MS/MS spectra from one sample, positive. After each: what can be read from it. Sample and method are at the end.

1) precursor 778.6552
high: 95.0861 [C7H11+], 479.3733
mid: 81.0706 [C6H9+], 83.0862 [C6H11+], 109.1017 [C8H13+], 121.1015 [C9H13+], 135.1168 [C10H15+], 159.1019 [C8H15O3+], 603.5351 [C39H71O4+]
low: 79.0547, 93.0704 [C7H9+], 97.0654, 97.1017 [C7H13+], 107.0857, 111.1172 [C8H15+], 123.0807, 123.1170, 141.0909, 149.1331 [C11H17+], 184.0736, 247.2419, 265.2517, 339.2896
Assignment: Ion formula C47H88NO7+; adduct and structure open. Class: Glycerolipids. Confidence 0.99. Retention 11.3 min.

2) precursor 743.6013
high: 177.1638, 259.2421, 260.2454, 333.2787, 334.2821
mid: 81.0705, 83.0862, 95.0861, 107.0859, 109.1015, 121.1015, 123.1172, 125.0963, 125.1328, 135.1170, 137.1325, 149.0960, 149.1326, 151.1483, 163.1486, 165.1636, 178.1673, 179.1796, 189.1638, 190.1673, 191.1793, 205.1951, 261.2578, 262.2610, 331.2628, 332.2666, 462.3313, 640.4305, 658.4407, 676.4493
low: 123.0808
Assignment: C46H80NO6+; most likely C46H76O6 as [M+NH4]+. No structure assigned. The selected precursor is its M+1 isotope peak. Confidence 0.86. Retention 12.6 min.

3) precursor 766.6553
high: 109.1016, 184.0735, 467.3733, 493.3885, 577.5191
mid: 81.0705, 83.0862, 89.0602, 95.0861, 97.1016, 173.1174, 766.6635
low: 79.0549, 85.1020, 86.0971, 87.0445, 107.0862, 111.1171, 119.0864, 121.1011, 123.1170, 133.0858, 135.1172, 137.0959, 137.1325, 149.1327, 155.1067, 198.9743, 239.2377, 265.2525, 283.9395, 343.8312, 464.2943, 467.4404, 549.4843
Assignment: Small ions: 173.1174 C9H17O3+, 123.1170 C9H15+, 111.1171 C8H15+, 109.1016 C8H13+, 97.1016 C7H13+, 95.0861 C7H11+, 89.0602 C4H9O2+, 83.0862 C6H11+, 81.0705 C6H9+. Retention 13.1 min.

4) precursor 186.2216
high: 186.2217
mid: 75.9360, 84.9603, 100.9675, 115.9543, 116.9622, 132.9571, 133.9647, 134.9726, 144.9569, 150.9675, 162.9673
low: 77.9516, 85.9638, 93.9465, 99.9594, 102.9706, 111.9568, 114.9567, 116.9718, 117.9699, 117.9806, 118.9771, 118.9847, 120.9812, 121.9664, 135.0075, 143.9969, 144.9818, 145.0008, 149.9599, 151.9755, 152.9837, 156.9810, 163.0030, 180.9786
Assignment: Reads as inorganic or metal-containing ion. Confidence 0.80. Retention 13.3 min.
